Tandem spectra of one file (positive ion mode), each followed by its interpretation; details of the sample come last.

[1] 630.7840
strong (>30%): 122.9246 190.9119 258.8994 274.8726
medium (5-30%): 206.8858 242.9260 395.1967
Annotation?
Reads as inorganic or metal-containing ion. (p = 0.80). Retention 1.8 min.

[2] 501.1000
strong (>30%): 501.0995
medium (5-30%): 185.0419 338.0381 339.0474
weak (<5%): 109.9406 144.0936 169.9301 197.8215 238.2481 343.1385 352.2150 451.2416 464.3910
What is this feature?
Ion C22H22NaO12+, likely [M+Na]+ of C22H22O12; structure open. This scan alone may not settle the call. (p = 0.76). Retention 4.8 min.
Annotated peaks: m/z 144.0936 C11H12+•; m/z 185.0419 C6H10NaO5+; m/z 339.0474 C16H12NaO7+; m/z 501.0995 C22H22NaO12+ (precursor)

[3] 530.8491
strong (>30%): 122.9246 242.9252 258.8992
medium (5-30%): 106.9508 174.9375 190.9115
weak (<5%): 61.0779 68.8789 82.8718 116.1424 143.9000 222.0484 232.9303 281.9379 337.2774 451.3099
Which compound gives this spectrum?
Reads as inorganic or metal-containing ion. (p = 0.80). Retention 1.8 min.

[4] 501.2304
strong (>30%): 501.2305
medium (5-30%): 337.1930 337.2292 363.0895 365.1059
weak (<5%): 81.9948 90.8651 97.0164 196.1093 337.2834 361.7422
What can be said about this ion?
Ion formula probably C22H38NaO11+. (p = 0.65). Retention 5.5 min.
Annotated peaks: m/z 196.1093 C11H16O3+•; m/z 363.0895 C12H20NaO11+; m/z 365.1059 C12H22NaO11+; m/z 501.2305 C22H38NaO11+ (precursor)

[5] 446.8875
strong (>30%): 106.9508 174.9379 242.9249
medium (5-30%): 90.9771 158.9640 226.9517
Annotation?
Reads as inorganic or metal-containing ion. (p = 0.80). Retention 1.8 min.

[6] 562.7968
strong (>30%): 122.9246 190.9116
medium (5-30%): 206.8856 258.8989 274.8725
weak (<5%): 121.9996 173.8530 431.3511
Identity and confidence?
Reads as inorganic or metal-containing ion. (p = 0.80). Retention 1.8 min.

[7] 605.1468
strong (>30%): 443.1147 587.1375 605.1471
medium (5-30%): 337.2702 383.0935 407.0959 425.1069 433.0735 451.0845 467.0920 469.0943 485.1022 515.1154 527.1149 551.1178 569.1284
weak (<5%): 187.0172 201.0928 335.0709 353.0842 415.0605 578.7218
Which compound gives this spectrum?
Tentatively O=C(CC(=O)c1c(O)c(C2OCC(O)C(O)C2O)c(O)c(C2OC(CO)C(O)C(O)C2O)c1O)c1ccc(O)cc1 or a related isomer (C26H30O15, [M+Na]+). (p = 0.51). Retention 3.7 min.
Structure candidates for C26H30O15 [M+Na]+, most likely first: O=C(CC(=O)c1c(O)c(C2OCC(O)C(O)C2O)c(O)c(C2OC(CO)C(O)C(O)C2O)c1O)c1ccc(O)cc1 (37%); something else (63%)
Annotated peaks: m/z 353.0842 C14H18NaO9+; m/z 433.0735 C18H18NaO11+; m/z 443.1147 C17H24NaO12+; m/z 451.0845 C18H20NaO12+; m/z 469.0943 C18H22NaO13+; m/z 515.1154 C23H24NaO12+ (loss of C3H6O3); m/z 527.1149 C24H24NaO12+ (loss of C2H6O3); m/z 587.1375 C26H28NaO14+ (loss of H2O); m/z 605.1471 C26H30NaO15+ (precursor)

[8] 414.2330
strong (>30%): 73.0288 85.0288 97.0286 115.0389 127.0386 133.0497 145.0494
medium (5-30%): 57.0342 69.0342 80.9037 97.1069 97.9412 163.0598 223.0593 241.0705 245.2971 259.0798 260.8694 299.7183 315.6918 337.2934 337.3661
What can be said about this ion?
Tentatively hexyl 6-O-pentopyranosylhexopyranoside, CCCCCCOC1OC(COC2OCC(O)C(O)C2O)C(O)C(O)C1O or a related isomer (C17H32O10, [M+NH4]+). Likely class: Fatty Acyls. (p = 0.52). Retention 4.5 min.
Structure candidates for C17H32O10 [M+NH4]+, most likely first: hexyl 6-O-pentopyranosylhexopyranoside, CCCCCCOC1OC(COC2OCC(O)C(O)C2O)C(O)C(O)C1O (42%); 1-Hexanol arabinosylglucoside, CCCCCCOC1OC(COC2OC(CO)C(O)C2O)C(O)C(O)C1O (9%); something else (49%)
Annotated peaks: m/z 57.0342 C3H5O+; m/z 69.0342 C4H5O+; m/z 73.0288 C3H5O2+; m/z 85.0288 C4H5O2+; m/z 97.0286 C5H5O2+; m/z 115.0389 C5H7O3+; m/z 127.0386 C6H7O3+; m/z 133.0497 C5H9O4+; m/z 145.0494 C6H9O4+; m/z 163.0598 C6H11O5+; m/z 223.0593 C11H11O5+

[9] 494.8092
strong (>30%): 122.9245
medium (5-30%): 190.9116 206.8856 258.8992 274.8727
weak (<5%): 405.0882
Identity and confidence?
Reads as inorganic or metal-containing ion. (p = 0.80). Retention 1.8 min.

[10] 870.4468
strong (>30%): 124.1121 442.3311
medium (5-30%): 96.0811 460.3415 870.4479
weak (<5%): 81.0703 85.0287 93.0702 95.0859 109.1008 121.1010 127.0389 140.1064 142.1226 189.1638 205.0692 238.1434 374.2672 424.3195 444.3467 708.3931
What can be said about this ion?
Ion formula probably C41H69NNaO17+. This ion alone may not settle the call. (p = 0.65). Retention 5.3 min.
Annotated peaks: m/z 96.0811 C6H10N+; m/z 124.1121 C8H14N+; m/z 238.1434 C13H20NO3+; m/z 870.4479 C41H69NNaO17+ (precursor)

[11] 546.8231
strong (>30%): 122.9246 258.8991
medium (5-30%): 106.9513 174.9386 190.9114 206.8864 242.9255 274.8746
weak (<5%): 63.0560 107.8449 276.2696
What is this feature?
Reads as inorganic or metal-containing ion. (p = 0.80). Retention 1.8 min.

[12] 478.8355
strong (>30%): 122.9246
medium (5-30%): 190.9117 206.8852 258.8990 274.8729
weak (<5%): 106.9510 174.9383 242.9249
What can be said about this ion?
Reads as inorganic or metal-containing ion. (p = 0.80). Retention 1.8 min.

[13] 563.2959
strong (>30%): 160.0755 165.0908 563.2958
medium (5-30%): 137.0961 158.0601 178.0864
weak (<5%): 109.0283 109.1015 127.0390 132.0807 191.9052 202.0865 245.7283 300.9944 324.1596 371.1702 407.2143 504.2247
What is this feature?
Tentative formulas, best first: C29H43N2O9+ (91% of fragment height). Retention 5.0 min.

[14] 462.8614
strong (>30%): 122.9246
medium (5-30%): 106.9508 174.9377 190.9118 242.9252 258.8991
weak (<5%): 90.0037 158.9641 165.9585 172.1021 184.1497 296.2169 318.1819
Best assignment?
Reads as inorganic or metal-containing ion. (p = 0.80). Retention 1.8 min.

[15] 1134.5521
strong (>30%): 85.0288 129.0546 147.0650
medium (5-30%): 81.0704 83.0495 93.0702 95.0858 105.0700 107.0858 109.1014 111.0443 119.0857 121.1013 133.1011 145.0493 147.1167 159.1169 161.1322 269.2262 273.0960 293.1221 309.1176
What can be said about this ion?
Ion C50H88NO27+, likely [M+NH4]+ of C50H84O27; structure open. (p = 0.82). Retention 5.1 min.
Annotated peaks: m/z 81.0704 C6H9+; m/z 83.0495 C5H7O+; m/z 85.0288 C4H5O2+; m/z 93.0702 C7H9+; m/z 95.0858 C7H11+; m/z 105.0700 C8H9+; m/z 107.0858 C8H11+; m/z 109.1014 C8H13+; m/z 111.0443 C6H7O2+; m/z 119.0857 C9H11+; m/z 121.1013 C9H13+; m/z 129.0546 C6H9O3+; m/z 133.1011 C10H13+; m/z 145.0493 C6H9O4+; m/z 147.0650 C6H11O4+; m/z 147.1167 C11H15+; m/z 159.1169 C12H15+; m/z 161.1322 C12H17+; m/z 269.2262 C20H29+; m/z 273.0960 C12H17O7+; m/z 293.1221 C12H21O8+; m/z 309.1176 C12H21O9+

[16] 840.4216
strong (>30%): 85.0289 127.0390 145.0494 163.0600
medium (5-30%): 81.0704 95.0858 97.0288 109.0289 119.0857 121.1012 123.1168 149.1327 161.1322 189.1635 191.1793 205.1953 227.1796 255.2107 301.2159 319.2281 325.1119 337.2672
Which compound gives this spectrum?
Tentatively CC1(C(=O)O)CCCC2(C)C3CCC4(OC5OC(CO)C(O)C(OC6OC(CO)C(O)C(O)C6O)C5OC5OC(CO)C(O)C(O)C5O)CC3(CCC12)CC4(C)O or a related isomer (C38H62O19, [M+NH4]+). Likely class: Prenol lipids. (p = 0.51). Retention 5.3 min.
Structure candidates for C38H62O19 [M+NH4]+, most likely first: CC1(C(=O)O)CCCC2(C)C3CCC4(OC5OC(CO)C(O)C(OC6OC(CO)C(O)C(O)C6O)C5OC5OC(CO)C(O)C(O)C5O)CC3(CCC12)CC4(C)O (22%); CC1(C(=O)OC2OC(CO)C(O)C(O)C2O)CCCC2(C)C3CCC4(OC5OC(CO)C(O)C(O)C5OC5OC(CO)C(O)C(O)C5O)CC3(CCC12)CC4(C)O (14%); something else (64%)
Annotated peaks: m/z 81.0704 C6H9+; m/z 85.0289 C4H5O2+; m/z 95.0858 C7H11+; m/z 97.0288 C5H5O2+; m/z 109.0289 C6H5O2+; m/z 119.0857 C9H11+; m/z 121.1012 C9H13+; m/z 123.1168 C9H15+; m/z 127.0390 C6H7O3+; m/z 145.0494 C6H9O4+; m/z 149.1327 C11H17+; m/z 161.1322 C12H17+; m/z 163.0600 C6H11O5+; m/z 189.1635 C14H21+; m/z 191.1793 C14H23+; m/z 205.1953 C15H25+; m/z 227.1796 C17H23+; m/z 255.2107 C19H27+; m/z 301.2159 C20H29O2+; m/z 319.2281 C20H31O3+; m/z 325.1119 C12H21O10+

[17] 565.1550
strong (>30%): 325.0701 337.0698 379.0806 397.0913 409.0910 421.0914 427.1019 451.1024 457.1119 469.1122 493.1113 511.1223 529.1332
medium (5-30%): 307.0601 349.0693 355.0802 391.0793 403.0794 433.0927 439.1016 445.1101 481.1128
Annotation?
Composition C26H29O14+; not identified further. (p = 1.00). Retention 4.1 min.
Annotated peaks: m/z 307.0601 C18H11O5+; m/z 325.0701 C18H13O6+; m/z 337.0698 C19H13O6+; m/z 355.0802 C19H15O7+; m/z 397.0913 C21H17O8+; m/z 421.0914 C23H17O8+; m/z 427.1019 C22H19O9+; m/z 433.0927 C24H17O8+; m/z 439.1016 C23H19O9+; m/z 451.1024 C24H19O9+; m/z 457.1119 C23H21O10+; m/z 469.1122 C24H21O10+ (loss of C2H8O4); m/z 481.1128 C25H21O10+ (loss of CH8O4); m/z 493.1113 C26H21O10+ (loss of H8O4); m/z 511.1223 C26H23O11+ (loss of 3 H2O); m/z 529.1332 C26H25O12+ (loss of 2 H2O)

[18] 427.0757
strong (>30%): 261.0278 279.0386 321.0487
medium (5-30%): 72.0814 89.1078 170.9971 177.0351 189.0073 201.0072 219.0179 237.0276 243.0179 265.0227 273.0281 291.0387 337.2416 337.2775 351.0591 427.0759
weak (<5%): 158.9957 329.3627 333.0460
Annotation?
Precursor loses C6H10O5 to 265.0227. Small ions: 89.1078 C4H13N2+, 72.0814 C4H10N+. Retention 1.8 min.

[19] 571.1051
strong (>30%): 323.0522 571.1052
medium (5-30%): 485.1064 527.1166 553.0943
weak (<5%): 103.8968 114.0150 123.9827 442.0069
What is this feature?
Tentatively COc1c(OC2OC(COC(=O)CC(=O)O)C(O)C(O)C2O)cc2oc(-c3ccc(O)cc3)cc(=O)c2c1O or a related isomer (C25H24O14, [M+Na]+). (p = 0.50). Retention 5.2 min.
Annotated peaks: m/z 323.0522 C16H12NaO6+; m/z 485.1064 C22H22NaO11+ (loss of C3H2O3); m/z 527.1166 C24H24NaO12+ (loss of CO2); m/z 553.0943 C25H22NaO13+ (loss of H2O); m/z 571.1052 C25H24NaO14+ (precursor)

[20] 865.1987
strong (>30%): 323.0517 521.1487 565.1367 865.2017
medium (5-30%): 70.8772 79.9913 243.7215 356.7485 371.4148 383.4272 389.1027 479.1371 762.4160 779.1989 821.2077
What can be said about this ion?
Ion C36H42NaO23+, likely [M+Na]+ of C36H42O23; structure open. (p = 0.87). Retention 4.9 min.
Annotated peaks: m/z 323.0517 C16H12NaO6+; m/z 389.1027 C23H17O6+; m/z 479.1371 C17H28NaO14+; m/z 779.1989 C33H40NaO20+ (loss of C3H2O3); m/z 821.2077 C35H42NaO21+ (loss of CO2); m/z 865.2017 C36H42NaO23+ (precursor)

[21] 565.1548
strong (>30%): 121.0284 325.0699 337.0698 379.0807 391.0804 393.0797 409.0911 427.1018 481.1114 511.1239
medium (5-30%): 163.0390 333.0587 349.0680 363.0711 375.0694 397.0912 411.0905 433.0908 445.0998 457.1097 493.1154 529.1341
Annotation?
Composition C26H29O14+; not identified further. Likely class: Flavonoids. (p = 1.00). Retention 3.7 min.
Annotated peaks: m/z 121.0284 C7H5O2+; m/z 163.0390 C9H7O3+; m/z 325.0699 C18H13O6+; m/z 337.0698 C19H13O6+; m/z 363.0711 C17H15O9+; m/z 397.0912 C21H17O8+; m/z 411.0905 C18H19O11+; m/z 427.1018 C22H19O9+; m/z 433.0908 C24H17O8+; m/z 445.0998 C18H21O13+; m/z 481.1114 C25H21O10+ (loss of CH8O4); m/z 493.1154 C26H21O10+ (loss of H8O4); m/z 511.1239 C26H23O11+ (loss of 3 H2O); m/z 529.1341 C26H25O12+ (loss of 2 H2O)

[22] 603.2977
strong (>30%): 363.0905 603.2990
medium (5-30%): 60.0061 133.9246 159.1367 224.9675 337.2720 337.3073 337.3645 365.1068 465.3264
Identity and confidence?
Ion formula probably C27H48NaO13+. (p = 0.83). Retention 4.7 min.
Annotated peaks: m/z 337.2720 C19H38NaO3+; m/z 337.3073 C20H42NaO2+; m/z 363.0905 C12H20NaO11+; m/z 603.2990 C27H48NaO13+ (precursor)

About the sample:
Species: Capsicum annuum
Acquired on: Orbitrap Fusion
Sample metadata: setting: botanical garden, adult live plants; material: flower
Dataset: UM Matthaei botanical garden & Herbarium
Keywords: Plant peptides
Accession: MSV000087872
